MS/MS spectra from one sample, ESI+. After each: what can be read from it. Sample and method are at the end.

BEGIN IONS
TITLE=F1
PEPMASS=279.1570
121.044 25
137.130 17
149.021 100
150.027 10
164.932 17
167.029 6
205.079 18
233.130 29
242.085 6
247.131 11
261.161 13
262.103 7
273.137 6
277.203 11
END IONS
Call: The ion is C16H23O4+. A better scan would help confirm this. Much of the strong signal is not assigned to this ion. RT = 381 s

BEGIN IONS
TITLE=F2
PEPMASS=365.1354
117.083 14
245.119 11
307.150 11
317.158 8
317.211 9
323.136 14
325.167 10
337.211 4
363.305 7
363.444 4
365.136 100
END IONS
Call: The ion is C20H22NaO5+. Another ion of the same compound would help confirm this. RT = 366 s

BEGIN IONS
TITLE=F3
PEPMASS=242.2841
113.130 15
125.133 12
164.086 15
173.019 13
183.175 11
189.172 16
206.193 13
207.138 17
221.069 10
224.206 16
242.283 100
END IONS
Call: Best ion formula, uncertain: C16H36N+. RT = 322 s

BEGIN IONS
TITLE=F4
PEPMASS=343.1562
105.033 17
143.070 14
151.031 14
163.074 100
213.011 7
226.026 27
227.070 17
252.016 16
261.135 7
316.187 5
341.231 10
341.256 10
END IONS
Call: Tentatively Di(propylene glycol) dibenzoate, CC(COCC(C)OC(=O)c1ccccc1)OC(=O)c1ccccc1 (C20H22O5, [M+H]+). A better scan would help confirm this. (p = 0.69). RT = 350 s.
Candidates for C20H22O5 [M+H]+, with the chance of each: Di(propylene glycol) dibenzoate, CC(COCC(C)OC(=O)c1ccccc1)OC(=O)c1ccccc1, p=0.69 | other, p=0.31
Fragment ions: 227.070 = C14H11O3+ | 163.074 = C10H11O2+ | 143.070 = C7H11O3+ | 105.033 = C7H5O+

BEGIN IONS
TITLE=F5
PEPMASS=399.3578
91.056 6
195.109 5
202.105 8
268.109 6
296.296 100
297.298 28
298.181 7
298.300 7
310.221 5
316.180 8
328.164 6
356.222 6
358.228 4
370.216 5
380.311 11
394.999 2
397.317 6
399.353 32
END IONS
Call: Likely formula C23H46N2O3 ([M+H]+, ion C23H47N2O3+). Likely class: Carboxylic acids and derivatives. A better scan would help confirm this. (p = 0.74). RT = 349 s.
Candidates for C23H46N2O3 [M+H]+, with the chance of each: pendecamaine, CCCCCCCCCCCCCCCC(=O)NCCC[N+](C)(C)CC(=O)[O-], p=0.28 | other, p=0.72
Fragment ions: 296.296 = C19H38NO+

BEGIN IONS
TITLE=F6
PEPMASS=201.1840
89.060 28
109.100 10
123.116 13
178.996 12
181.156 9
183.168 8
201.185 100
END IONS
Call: Likely formula C12H24O2 ([M+H]+, ion C12H25O2+). (p = 0.74). RT = 377 s.
Candidates for C12H24O2 [M+H]+, with the chance of each: Octyl butyrate, CCCCCCCCOC(=O)CCC, p=0.35 | Dodecanoic acid, CCCCCCCCCCCC(=O)O, p=0.05 | Octyl isobutyrate, CCCCCCCCOC(=O)C(C)C, p=0.05 | 4,4-dimethylhexyl 2-methylpropanoate, CCC(C)(C)CCCOC(=O)C(C)C, p=0.04 | other, p=0.51
Fragment ions: 201.185 = precursor | 123.116 = C9H15+

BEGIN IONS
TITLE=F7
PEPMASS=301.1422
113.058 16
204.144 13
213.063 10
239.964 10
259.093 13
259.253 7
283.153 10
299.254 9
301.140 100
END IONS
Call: Best ion formula, uncertain: C16H22NaO4+. A better scan would help confirm this. RT = 378 s

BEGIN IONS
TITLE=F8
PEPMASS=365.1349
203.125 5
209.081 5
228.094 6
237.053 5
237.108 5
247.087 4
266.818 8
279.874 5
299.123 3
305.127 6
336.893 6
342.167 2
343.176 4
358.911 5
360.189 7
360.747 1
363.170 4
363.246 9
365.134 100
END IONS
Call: Best ion formula, uncertain: C20H22NaO5+. Another ion of the same compound would help confirm this. RT = 330 s

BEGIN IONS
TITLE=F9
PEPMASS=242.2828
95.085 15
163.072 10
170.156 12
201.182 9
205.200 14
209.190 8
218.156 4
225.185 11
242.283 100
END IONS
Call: Best ion formula, uncertain: C16H36N+. RT = 354 s

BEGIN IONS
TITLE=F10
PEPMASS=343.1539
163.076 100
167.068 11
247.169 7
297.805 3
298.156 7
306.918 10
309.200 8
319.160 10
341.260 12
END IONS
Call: Likely formula C20H22O5 ([M+H]+, ion C20H23O5+). (p = 0.70). RT = 311 s.
Candidates for C20H22O5 [M+H]+, with the chance of each: Di(propylene glycol) dibenzoate, CC(COCC(C)OC(=O)c1ccccc1)OC(=O)c1ccccc1, p=0.49 | other, p=0.51
Fragment ions: 163.076 = C10H11O2+

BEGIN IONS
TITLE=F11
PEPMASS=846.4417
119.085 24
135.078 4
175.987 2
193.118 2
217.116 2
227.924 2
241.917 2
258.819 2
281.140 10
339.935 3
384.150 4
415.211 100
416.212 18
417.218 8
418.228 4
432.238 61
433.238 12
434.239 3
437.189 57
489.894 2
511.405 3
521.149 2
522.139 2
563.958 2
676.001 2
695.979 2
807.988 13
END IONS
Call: Likely formula C24H30O6 ([2M+NH4]+, ion C48H64NO12+). Another ion of the same compound would help confirm this. (p = 0.82). RT = 315 s.
Fragment ions: 437.189 = C33H25O+ | 433.238 = C28H33O4+ | 432.238 = C24H34NO6+ | 416.212 = C16H34NO11+ | 415.211 = C24H31O6+ | 119.085 = C9H11+

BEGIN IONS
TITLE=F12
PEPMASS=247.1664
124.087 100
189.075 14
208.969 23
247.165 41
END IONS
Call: Best ion formula, uncertain: C12H19N6+. A better scan would help confirm this. (p = 0.90). RT = 358 s.
Fragment ions: 247.165 = precursor | 124.087 = C6H10N3+

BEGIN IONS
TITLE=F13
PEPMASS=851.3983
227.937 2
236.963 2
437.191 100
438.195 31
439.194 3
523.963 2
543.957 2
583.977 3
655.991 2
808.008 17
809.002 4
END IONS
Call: Best ion formula, uncertain: C48H60NaO12+. (p = 0.79). RT = 316 s

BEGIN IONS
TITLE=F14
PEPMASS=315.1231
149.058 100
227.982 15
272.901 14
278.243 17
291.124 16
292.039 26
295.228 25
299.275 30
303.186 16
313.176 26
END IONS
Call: The ion is C18H19O5+. A better scan would help confirm this. Much of the strong signal is not assigned to this ion. RT = 328 s

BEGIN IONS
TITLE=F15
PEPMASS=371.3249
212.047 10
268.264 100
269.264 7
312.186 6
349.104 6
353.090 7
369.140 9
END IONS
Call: Best ion formula, uncertain: C21H43N2O3+. A better scan would help confirm this. (p = 0.80). RT = 316 s.
Fragment ions: 268.264 = C17H34NO+

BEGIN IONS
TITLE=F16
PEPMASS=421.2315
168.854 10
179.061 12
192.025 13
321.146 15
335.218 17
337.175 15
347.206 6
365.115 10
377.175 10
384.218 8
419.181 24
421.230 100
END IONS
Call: The ion is C18H39NaO7P+. A better scan would help confirm this. RT = 370 s

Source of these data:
Instrument: maXis
Run type: blank
Title: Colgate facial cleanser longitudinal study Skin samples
Keywords: Facial cleanser, skin, temporal
